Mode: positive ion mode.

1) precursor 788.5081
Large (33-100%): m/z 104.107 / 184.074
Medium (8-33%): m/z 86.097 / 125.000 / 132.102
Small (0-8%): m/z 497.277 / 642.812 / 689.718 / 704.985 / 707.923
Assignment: Small ions: 132.102 C6H14NO2+, 104.107 C5H14NO+, 86.097 C5H12N+. Possible markers: 104.107 (choline). Retention 1194 s.

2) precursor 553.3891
Large (33-100%): m/z 81.070 [C6H9+] / 107.086 [C8H11+] / 121.101 [C9H13+] / 131.086 [C10H11+] / 133.101 [C10H13+] / 145.101 [C11H13+] / 185.133 [C14H17+] / 187.148 [C14H19+] / 461.343 / 553.394 [C35H53O5+ precursor]
Assignment: Ion formula probably C35H53O5+. (p = 0.83). Retention 1201 s.

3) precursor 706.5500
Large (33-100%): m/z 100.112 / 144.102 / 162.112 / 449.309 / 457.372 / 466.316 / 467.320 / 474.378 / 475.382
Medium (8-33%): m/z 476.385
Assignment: Small ions: 162.112 C7H16NO3+, 144.102 C7H14NO2+, 100.112 C6H14N+. Candidate ion formulas, none certain: C37H77N3O7P+ (score 0.10, explains 71%). Retention 1226 s.

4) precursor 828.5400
Large (33-100%): m/z 184.073 [C5H15NO4P+]
Medium (8-33%): m/z 86.096 [C5H12N+] / 125.000 [C2H6O4P+] / 185.077
Small (0-8%): m/z 104.107 / 186.078
Assignment: Ion formula probably C44H79NO11P+. (p = 0.87). Retention 1303 s.

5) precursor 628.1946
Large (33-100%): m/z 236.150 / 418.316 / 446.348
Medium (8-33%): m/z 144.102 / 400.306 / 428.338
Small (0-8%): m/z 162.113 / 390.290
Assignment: Small ions: 162.113 C7H16NO3+, 144.102 C7H14NO2+. Retention 1304 s.

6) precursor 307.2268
Large (33-100%): m/z 67.054 [C5H7+] / 79.054 [C6H7+] / 81.070 [C6H9+] / 93.070 [C7H9+] / 95.085 [C7H11+] / 107.086 [C8H11+] / 121.101 [C9H13+] / 135.117 [C10H15+] / 215.180 [C16H23+] / 307.229 [C19H31O3+ precursor]
Assignment: A weak lead: MG 16:3, C19H32O4, [M+H-H2O]+. (p = 0.58). Retention 1315 s.

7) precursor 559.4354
Large (33-100%): m/z 81.070 [C6H9+] / 95.086 [C7H11+] / 119.086 [C9H11+] / 121.101 [C9H13+] / 133.101 [C10H13+] / 135.117 [C10H15+] / 145.101 [C11H13+] / 147.117 [C11H15+] / 213.164 [C16H21+] / 231.175 [C16H23O+]
Assignment: Composition C35H59O5+; not identified further. (p = 0.95). Retention 1316 s.

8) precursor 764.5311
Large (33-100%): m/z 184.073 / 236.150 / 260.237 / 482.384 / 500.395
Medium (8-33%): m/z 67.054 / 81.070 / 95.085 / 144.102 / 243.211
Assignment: Small ions: 144.102 C7H14NO2+, 95.085 C7H11+, 81.070 C6H9+, 67.054 C5H7+. Retention 1327 s.

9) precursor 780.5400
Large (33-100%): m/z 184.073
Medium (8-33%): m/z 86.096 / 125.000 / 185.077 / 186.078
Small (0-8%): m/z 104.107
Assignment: Small ions: 104.107 C5H14NO+, 86.096 C5H12N+. Retention 1346 s.

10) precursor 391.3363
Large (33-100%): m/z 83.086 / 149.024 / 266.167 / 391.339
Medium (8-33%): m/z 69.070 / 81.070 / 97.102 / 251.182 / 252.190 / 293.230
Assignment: Small ions: 83.086 C6H11+, 81.070 C6H9+, 69.070 C5H9+. Retention 1350 s.

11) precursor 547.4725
Large (33-100%): m/z 67.054 [C5H7+] / 69.070 [C5H9+] / 81.070 [C6H9+] / 83.085 [C6H11+] / 93.070 [C7H9+] / 95.085 [C7H11+] / 97.101 [C7H13+] / 109.101 [C8H13+] / 121.101 [C9H13+] / 135.117 [C10H15+]
Assignment: Ion formula probably C35H63O4+. Retention 1389 s.

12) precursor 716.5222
Large (33-100%): m/z 184.073 [C5H15NO4P+]
Medium (8-33%): m/z 86.096 [C5H12N+] / 95.086 [C7H11+] / 109.102 [C8H13+] / 125.000 [C2H6O4P+] / 155.043 / 195.003 / 373.288 [C28H37+] / 462.305 / 627.535
Assignment: Ion formula probably C39H75NO8P+. (p = 0.82). Retention 1400 s.

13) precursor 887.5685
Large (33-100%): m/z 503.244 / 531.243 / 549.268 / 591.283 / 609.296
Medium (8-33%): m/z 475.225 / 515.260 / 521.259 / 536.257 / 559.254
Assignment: Ion formula probably C55H75N4O6+. Retention 1425 s.

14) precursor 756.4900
Large (33-100%): m/z 285.243 [C17H33O3+]
Medium (8-33%): m/z 59.031 / 109.101 [C8H13+] / 184.073 [C9H12O4+•] / 211.205 [C14H27O+]
Small (0-8%): m/z 85.101 [C6H13+] / 114.862 / 123.117 [C9H15+] / 470.542 / 579.251
Assignment: A weak lead: SQDG 28:0, C37H70O12S, [M+NH4]+. This scan alone may not settle the call. (p = 0.54). Retention 1464 s.

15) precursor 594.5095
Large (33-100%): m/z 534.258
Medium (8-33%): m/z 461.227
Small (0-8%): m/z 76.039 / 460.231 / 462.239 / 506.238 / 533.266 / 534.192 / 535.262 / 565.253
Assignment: Ion formula probably C36H68NO5+. Some main peaks are unassigned, so the spectrum may be mixed. Retention 1474 s.

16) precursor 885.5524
Large (33-100%): m/z 547.253 [C30H35N4O6+]
Medium (8-33%): m/z 519.241 [C34H33NO4+•] / 547.170 / 579.283 / 606.272 [C37H38N2O6+•] / 607.281 [C37H39N2O6+]
Small (0-8%): m/z 473.197 / 546.244 / 547.131 / 607.183
Assignment: Likely formula C55H72N4O6 ([M+H]+, ion C55H73N4O6+). Likely class: Tetrapyrroles and derivatives. This scan alone may not settle the call. (p = 0.73). Retention 1485 s.
Ranked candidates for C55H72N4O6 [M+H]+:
  Pheophytin-b, C=Cc1c(C)c2cc3nc(c4c5[nH]c(cc6nc(cc1[nH]2)C(C=O)=C6CC)c(C)c5C(=O)C4C(=O)OC)C(CCC(=O)OCC=C(C)CCCC(C)CCCC(C)CCCC(C)C)C3C: 31%
  C=Cc1c(C=O)c2cc3nc(c4c5[nH]c(cc6nc(cc1[nH]2)C(C)=C6CC)c(C)c5C(=O)C4C(=O)OC)C(CCC(=O)OCC=C(C)CCCC(C)CCCC(C)CCCC(C)C)C3C: 3%
  not listed: 66%

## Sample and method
Source given for the study: environmental samples
Mass spectrometer: Q Exactive
Study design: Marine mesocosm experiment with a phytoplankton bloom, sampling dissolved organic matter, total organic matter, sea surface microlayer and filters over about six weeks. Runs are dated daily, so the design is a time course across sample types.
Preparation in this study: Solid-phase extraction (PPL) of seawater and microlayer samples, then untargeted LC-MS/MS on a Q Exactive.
Material: total organic matter
Extract: solid-phase extraction (PPL)
Setting: seaspray mesocosm
Data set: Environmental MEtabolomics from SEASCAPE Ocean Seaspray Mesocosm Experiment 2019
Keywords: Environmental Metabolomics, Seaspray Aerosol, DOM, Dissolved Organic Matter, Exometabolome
